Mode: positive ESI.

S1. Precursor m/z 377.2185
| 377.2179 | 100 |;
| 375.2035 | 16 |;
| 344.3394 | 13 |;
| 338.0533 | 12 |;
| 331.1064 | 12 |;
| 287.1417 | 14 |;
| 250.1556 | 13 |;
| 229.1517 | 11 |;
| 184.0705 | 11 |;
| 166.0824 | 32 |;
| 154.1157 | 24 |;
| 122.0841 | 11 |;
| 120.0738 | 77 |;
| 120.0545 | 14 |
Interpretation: Ion formula probably C22H30N2NaO2+. This ion alone may not settle the call. Retention 3.6 min.

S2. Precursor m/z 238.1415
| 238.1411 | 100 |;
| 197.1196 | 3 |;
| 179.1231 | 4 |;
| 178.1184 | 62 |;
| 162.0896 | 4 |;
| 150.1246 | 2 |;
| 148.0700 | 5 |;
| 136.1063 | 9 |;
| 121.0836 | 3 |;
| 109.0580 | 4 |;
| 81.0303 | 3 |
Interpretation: Ion formula probably C11H21NNaO3+. This scan alone may not settle the call. (p = 0.76). Retention 3.4 min.

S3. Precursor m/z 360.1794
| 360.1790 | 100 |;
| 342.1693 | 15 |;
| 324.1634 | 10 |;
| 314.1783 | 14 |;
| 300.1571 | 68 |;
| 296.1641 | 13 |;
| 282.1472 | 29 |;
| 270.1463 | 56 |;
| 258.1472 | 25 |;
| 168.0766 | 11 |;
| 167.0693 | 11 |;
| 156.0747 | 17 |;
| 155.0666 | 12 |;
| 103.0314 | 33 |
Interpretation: Precursor loses H2O to 342.1693, C2H4O2 to 300.1571, CH2O2 + H2O to 296.1641. C20H26NO5+; most likely C20H25NO5 as [M+H]+. No structure assigned. (p = 0.84). Retention 3.2 min.

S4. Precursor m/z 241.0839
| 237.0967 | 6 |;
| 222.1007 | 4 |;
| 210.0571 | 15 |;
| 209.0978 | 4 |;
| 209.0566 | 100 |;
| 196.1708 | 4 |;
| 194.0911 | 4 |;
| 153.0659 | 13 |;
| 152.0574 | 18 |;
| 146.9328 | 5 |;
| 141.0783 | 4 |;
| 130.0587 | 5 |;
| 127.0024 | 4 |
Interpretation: Precursor loses CH4O to 209.0566. Ion formula C15H13O3+; adduct and structure open. This scan alone may not settle the call. Much of the strong signal is not assigned to this ion. Retention 3.6 min.

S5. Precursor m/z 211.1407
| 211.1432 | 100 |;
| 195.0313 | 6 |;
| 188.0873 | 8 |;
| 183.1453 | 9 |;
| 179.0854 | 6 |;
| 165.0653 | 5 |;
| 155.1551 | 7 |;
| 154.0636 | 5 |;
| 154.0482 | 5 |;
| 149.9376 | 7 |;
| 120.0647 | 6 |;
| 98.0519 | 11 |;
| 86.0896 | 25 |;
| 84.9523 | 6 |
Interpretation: Precursor loses CO to 183.1453. By mass alone: 155.1551 C9H19N2+, 120.0647 C4H10NO3+. Retention 3.2 min.

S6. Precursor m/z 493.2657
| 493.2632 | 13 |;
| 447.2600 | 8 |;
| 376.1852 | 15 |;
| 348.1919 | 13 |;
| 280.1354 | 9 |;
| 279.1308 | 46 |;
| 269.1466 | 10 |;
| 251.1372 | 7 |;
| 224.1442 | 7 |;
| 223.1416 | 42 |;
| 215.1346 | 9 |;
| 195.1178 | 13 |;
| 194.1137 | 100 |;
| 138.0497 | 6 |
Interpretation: C24H37N4O7+; most likely C24H36N4O7 as [M+H]+. No structure assigned. (p = 0.85). Retention 3.1 min.

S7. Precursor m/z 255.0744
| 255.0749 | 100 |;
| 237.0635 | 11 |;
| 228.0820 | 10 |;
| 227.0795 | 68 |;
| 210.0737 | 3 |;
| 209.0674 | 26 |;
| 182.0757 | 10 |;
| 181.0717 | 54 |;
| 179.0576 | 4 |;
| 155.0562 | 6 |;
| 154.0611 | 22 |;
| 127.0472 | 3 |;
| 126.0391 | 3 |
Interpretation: Precursor loses H2O to 237.0635, CO to 227.0795, CH2O2 to 209.0674. C14H11N2O3+; most likely C14H10N2O3 as [M+H]+. No structure assigned. Retention 3.2 min.

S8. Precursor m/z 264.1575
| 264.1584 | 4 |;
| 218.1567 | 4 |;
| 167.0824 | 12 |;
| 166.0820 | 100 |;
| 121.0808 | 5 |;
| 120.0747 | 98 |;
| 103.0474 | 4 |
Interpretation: Ion formula probably C15H22NO3+. This scan alone may not settle the call. Much of the strong signal is not assigned to this ion. Retention 3.3 min.

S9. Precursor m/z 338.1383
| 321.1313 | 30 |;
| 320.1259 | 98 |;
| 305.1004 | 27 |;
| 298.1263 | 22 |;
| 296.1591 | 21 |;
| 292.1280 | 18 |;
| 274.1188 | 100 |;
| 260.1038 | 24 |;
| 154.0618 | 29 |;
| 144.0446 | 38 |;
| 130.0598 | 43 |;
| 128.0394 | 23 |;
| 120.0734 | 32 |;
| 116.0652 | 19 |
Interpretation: Precursor loses H2O to 320.1259. Ion formula probably C20H20NO4+. Much of the strong signal is not assigned to this ion. Retention 3.3 min.

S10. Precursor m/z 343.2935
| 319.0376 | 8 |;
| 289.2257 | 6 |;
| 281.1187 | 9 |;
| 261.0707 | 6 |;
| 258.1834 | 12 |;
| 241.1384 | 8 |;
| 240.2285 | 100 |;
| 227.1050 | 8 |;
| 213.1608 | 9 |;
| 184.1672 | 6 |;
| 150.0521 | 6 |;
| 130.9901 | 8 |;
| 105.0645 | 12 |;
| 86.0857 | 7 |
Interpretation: Ion formula probably C19H39N2O3+. Much of the strong signal is not assigned to this ion. Retention 3.6 min.

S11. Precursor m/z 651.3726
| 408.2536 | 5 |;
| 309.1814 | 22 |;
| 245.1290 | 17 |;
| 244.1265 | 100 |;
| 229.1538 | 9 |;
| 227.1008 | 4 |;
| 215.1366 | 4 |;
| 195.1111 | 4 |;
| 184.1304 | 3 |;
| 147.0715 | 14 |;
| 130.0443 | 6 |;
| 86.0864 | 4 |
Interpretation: C31H51N6O9+; most likely C31H50N6O9 as [M+H]+. No structure assigned. (p = 0.90). Retention 3.1 min.

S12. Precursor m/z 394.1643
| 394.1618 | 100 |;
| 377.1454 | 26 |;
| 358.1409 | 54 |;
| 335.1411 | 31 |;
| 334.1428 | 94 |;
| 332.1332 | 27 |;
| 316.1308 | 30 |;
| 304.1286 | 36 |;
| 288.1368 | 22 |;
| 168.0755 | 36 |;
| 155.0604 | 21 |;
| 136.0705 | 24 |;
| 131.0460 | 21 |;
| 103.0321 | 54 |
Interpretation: Precursor loses 2 H2O to 358.1409, C2H4O2 to 334.1428. Ion formula probably C23H24NO5+. This scan alone may not settle the call. Much of the strong signal is not assigned to this ion. Retention 3.2 min.

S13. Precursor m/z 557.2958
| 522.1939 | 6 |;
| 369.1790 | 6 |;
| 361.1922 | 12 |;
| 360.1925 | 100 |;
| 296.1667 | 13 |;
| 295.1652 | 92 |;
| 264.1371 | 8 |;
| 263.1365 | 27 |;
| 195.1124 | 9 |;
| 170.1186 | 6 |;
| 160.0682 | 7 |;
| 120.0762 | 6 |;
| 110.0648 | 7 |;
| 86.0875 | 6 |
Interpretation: C29H41N4O7+; most likely C29H40N4O7 as [M+H]+. No structure assigned. (p = 0.75). Retention 3.4 min.

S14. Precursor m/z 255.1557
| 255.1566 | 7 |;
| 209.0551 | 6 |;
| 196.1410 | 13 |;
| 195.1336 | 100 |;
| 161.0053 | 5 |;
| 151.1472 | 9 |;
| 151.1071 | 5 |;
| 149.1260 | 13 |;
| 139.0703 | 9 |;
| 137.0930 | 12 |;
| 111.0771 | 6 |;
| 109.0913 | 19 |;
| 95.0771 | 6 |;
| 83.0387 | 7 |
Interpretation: Precursor loses C2H4O2 to 195.1336. Ion formula probably C12H24NaO4+. (p = 0.83). Retention 3.4 min.

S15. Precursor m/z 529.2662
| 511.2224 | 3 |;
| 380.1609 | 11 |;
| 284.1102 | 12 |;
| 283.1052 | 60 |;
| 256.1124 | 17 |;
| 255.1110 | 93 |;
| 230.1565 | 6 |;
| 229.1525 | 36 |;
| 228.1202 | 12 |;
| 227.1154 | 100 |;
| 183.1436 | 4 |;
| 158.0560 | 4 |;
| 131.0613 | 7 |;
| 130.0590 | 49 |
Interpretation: Ion formula probably C27H37N4O7+. This ion alone may not settle the call. (p = 0.87). Retention 3.0 min.

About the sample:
Study organism: Homo sapiens
MS platform: maXis
Sample: extract: SPE, 100% methanol elution; material: culture supernatant; strain: Escherichia coli MS 119-7; method: C18 reverse phase, positive ESI, maXis Impact HD; medium: tryptic soy broth; setting: aerobic
Data set: HMP cultures full set
